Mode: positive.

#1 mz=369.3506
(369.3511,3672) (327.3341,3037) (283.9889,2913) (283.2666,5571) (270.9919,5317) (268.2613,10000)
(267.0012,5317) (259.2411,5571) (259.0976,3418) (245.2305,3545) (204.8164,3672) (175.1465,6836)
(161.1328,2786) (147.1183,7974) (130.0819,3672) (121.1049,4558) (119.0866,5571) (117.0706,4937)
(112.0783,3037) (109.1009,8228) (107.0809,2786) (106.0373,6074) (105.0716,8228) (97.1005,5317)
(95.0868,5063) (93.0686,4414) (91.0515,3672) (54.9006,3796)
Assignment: Ion formula probably C27H45+. This spectrum alone may not be enough to confirm it. Some main peaks are unassigned, so the spectrum may be mixed. Retention 1804 s. CE 15.

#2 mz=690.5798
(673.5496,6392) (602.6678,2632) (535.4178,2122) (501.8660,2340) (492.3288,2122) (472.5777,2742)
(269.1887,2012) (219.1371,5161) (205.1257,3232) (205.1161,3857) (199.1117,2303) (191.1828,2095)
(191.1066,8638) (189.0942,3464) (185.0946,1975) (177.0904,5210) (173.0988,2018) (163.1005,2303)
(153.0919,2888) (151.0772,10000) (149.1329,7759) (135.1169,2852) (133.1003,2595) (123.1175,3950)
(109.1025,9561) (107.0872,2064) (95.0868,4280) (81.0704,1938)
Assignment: Precursor loses NH3 to 673.5496. By mass alone: 149.1329 C11H17+, 135.1169 C10H15+, 123.1175 C9H15+, 109.1025 C8H13+, 95.0868 C7H11+, 81.0704 C6H9+. Formula: undetermined. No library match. Retention 1805 s. CE 15.

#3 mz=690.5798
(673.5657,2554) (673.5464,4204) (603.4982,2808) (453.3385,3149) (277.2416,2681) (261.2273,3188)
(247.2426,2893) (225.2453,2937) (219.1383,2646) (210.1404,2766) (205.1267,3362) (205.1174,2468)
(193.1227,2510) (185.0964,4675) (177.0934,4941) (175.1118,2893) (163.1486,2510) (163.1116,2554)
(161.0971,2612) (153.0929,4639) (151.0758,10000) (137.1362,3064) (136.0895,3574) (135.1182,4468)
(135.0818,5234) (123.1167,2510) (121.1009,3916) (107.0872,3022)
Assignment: Precursor loses NH3 to 673.5464. By mass alone: 163.1486 C12H19+, 135.1182 C10H15+. Formula: undetermined. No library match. Retention 1805 s. CE 15.

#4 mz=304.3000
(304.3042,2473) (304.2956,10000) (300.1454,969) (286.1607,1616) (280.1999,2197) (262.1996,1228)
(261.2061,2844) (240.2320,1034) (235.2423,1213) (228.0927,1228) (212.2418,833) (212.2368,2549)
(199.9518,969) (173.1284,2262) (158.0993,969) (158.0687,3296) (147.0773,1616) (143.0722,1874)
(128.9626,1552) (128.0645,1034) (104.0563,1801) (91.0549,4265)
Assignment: [M]+ of C21H38N; a weak lead is Benzododecinium, CCCCCCCCCCCC[N+](C)(C)Cc1ccccc1 or something close to it. Retention 1806 s. CE 15.

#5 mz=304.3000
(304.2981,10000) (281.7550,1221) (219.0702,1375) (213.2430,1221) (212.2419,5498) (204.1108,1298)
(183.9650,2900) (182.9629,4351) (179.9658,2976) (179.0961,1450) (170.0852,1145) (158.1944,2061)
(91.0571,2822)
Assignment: Ion formula probably C21H38N+. Some main peaks are unassigned, so the spectrum may be mixed. Retention 1806 s. CE 15.

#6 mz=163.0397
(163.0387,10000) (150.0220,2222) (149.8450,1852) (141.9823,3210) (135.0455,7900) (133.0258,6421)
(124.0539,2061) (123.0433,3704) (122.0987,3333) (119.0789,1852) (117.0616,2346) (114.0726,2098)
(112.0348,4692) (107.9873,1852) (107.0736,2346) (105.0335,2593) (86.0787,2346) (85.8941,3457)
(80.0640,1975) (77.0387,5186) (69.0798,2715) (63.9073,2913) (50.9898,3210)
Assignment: Precursor loses CO to 135.0455, C3H2O3 to 77.0387. Formula: undetermined. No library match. Retention 1808 s. CE 15.

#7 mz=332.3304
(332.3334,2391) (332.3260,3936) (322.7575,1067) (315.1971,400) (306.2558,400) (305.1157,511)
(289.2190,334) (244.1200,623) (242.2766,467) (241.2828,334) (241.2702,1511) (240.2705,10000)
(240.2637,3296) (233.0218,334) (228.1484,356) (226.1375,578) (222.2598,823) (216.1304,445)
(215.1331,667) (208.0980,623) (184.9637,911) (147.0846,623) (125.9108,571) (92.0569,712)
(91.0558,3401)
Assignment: Ion formula probably C23H42N+. Retention 1811 s. CE 15.

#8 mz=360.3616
(360.3596,10000)[precursor] (352.2258,450) (329.0623,1125) (328.9614,800) (327.9721,475) (316.2928,375)
(314.2792,825) (303.8271,1125) (271.0013,375) (269.2956,575) (268.2963,7021)[C18H38N+ loss of C7H8] (262.1536,550)
(231.0659,800) (221.8364,450) (212.1308,925) (205.0893,525) (204.8962,350) (197.0502,825)
(173.0770,1225) (148.0740,475) (119.0864,350)[C9H11+] (91.0556,975)[C7H7+]
Assignment: [M]+ of C25H46N; a weak lead is Cetalkonium, CCCCCCCCCCCCCCCC[N+](C)(C)Cc1ccccc1 or something close to it. Estimated probability 0.54. Retention 1812 s. CE 15.
Structure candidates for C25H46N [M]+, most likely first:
Cetalkonium, CCCCCCCCCCCCCCCC[N+](C)(C)Cc1ccccc1: 0.54
other: 0.46

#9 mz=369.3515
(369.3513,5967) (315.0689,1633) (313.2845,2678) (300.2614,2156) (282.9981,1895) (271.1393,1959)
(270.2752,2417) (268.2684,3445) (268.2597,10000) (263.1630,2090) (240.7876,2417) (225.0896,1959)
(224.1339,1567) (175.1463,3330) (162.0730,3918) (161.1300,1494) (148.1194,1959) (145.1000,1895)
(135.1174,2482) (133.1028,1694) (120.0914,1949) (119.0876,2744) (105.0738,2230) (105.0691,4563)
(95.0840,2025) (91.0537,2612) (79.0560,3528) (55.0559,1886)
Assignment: By mass alone: 135.1174 C10H15+, 55.0559 C4H7+. Formula: undetermined. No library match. Retention 1815 s. CE 15.

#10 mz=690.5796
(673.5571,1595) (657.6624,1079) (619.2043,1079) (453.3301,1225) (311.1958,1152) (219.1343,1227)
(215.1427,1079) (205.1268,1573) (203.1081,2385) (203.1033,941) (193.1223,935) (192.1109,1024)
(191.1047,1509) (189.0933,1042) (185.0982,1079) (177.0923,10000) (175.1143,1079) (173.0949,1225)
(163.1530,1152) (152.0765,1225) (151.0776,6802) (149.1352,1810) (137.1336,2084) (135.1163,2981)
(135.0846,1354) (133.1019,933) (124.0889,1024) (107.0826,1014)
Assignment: Precursor loses NH3 to 673.5571. By mass alone: 163.1530 C6H19N4O+, 137.1336 C10H17+. Formula: undetermined. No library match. Retention 1815 s. CE 15.

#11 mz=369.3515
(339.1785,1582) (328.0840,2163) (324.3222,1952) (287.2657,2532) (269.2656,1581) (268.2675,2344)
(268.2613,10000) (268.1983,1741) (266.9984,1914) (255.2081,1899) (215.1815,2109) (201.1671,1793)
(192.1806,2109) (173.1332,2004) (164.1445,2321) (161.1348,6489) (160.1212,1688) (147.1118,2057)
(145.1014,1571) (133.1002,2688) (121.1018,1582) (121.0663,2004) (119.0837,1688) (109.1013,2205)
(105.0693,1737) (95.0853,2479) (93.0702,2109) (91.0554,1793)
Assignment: Ion formula probably C27H45+. This spectrum alone may not be enough to confirm it. Some main peaks are unassigned, so the spectrum may be mixed. Retention 1816 s. CE 15.

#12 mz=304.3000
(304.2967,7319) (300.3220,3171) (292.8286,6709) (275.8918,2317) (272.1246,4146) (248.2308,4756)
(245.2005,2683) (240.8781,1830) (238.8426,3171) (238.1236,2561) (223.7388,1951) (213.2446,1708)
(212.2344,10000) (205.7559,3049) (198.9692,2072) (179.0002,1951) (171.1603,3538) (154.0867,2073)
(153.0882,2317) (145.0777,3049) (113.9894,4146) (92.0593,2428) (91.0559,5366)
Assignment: [M]+ of C21H38N; a weak lead is Benzododecinium, CCCCCCCCCCCC[N+](C)(C)Cc1ccccc1 or something close to it. Some main peaks are unassigned, so the spectrum may be mixed. Retention 1818 s. CE 15.

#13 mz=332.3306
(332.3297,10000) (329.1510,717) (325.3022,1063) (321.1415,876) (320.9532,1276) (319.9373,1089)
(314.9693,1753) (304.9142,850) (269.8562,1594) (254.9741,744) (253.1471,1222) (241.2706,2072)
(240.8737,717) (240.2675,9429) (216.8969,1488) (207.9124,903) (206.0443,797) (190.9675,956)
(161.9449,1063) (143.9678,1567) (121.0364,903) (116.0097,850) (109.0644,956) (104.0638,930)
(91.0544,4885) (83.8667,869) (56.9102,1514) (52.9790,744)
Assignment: [M]+ of C23H42N; a weak lead is Benzyl-dimethyl-tetradecylammonium, CCCCCCCCCCCCCC[N+](C)(C)Cc1ccccc1 or something close to it. Retention 1821 s. CE 15.

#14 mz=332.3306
(332.3301,10000)[precursor] (313.8297,378) (270.1408,673) (252.9613,690) (241.9668,394) (241.2807,624)
(240.8035,476) (240.2670,5698)[C16H34N+ loss of C7H8] (239.2346,295) (226.9846,378) (226.9664,427) (207.1781,245)
(186.0084,427) (176.8409,263) (168.8703,607) (167.0781,345) (123.0341,722) (105.0695,509)[C8H9+]
(91.0548,6772)[C7H7+] (65.0392,640)[C5H5+]
Assignment: [M]+ of C23H42N; a weak lead is Benzyl-dimethyl-tetradecylammonium, CCCCCCCCCCCCCC[N+](C)(C)Cc1ccccc1 or something close to it. Class: Benzene and substituted derivatives. A better scan would help confirm this. Estimated probability 0.52. Retention 1821 s. CE 15.
Structure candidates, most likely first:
Benzyl-dimethyl-tetradecylammonium, CCCCCCCCCCCCCC[N+](C)(C)Cc1ccccc1 as [M]+: 0.52
Piptamine(antibiotic), CCCCCCCCCCCCCCCN(C)Cc1ccccc1 as [M+H]+: 0.08
N-benzylhexadecan-1-amine, CCCCCCCCCCCCCCCCNCc1ccccc1 as [M+H]+: 0.08
other: 0.32

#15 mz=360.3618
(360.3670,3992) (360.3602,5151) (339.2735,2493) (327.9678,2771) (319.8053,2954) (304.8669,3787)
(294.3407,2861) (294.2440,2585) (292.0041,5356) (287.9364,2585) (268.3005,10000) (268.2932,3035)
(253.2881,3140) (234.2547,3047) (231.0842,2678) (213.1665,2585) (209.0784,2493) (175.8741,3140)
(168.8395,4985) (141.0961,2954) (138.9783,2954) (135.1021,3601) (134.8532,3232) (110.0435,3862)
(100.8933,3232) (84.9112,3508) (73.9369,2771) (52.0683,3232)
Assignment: Ion formula probably C25H46N+. Some main peaks are unassigned, so the spectrum may be mixed. Retention 1822 s. CE 15.

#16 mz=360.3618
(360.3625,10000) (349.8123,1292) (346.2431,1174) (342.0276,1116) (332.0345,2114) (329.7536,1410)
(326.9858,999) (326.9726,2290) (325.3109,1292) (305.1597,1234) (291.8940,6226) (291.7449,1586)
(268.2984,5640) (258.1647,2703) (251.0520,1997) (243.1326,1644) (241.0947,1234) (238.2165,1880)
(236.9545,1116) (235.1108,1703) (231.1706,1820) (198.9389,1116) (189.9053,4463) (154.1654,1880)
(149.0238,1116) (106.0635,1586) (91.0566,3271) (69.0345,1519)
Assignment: Ion formula probably C25H46N+. Some main peaks are unassigned, so the spectrum may be mixed. Retention 1822 s. CE 15.

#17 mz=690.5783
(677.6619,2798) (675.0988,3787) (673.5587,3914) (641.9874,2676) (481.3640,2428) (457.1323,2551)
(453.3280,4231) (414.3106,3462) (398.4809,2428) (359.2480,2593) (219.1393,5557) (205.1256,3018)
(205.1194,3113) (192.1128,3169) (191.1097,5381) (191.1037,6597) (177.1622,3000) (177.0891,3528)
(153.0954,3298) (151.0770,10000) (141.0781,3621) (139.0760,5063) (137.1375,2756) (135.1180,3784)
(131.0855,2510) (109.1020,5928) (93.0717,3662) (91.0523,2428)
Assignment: By mass alone: 135.1180 C10H15+, 109.1020 C8H13+. Formula: undetermined. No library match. Retention 1825 s. CE 15.

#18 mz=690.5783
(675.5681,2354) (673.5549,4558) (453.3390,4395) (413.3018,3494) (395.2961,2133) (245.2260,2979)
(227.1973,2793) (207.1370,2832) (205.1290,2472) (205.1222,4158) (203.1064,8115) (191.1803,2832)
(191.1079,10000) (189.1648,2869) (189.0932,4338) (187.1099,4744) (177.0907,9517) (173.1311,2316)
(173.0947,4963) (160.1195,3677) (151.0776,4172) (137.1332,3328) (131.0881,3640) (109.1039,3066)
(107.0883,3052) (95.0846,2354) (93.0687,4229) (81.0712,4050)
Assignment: Precursor loses NH3 to 673.5549. By mass alone: 137.1332 C10H17+, 81.0712 C6H9+. Formula: undetermined. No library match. Retention 1826 s. CE 15.

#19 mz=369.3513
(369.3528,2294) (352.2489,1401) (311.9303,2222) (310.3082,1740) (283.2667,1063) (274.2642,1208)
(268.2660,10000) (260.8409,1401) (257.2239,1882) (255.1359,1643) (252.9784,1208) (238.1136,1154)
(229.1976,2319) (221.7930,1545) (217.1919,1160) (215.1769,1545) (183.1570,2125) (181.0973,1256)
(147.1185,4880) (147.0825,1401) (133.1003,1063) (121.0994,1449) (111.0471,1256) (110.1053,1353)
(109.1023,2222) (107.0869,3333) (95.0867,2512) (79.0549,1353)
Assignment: Ion formula probably C27H45+. This spectrum alone may not be enough to confirm it. Some main peaks are unassigned, so the spectrum may be mixed. Retention 1826 s. CE 15.

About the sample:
Acquired on: Waters SYNAPT G2-S
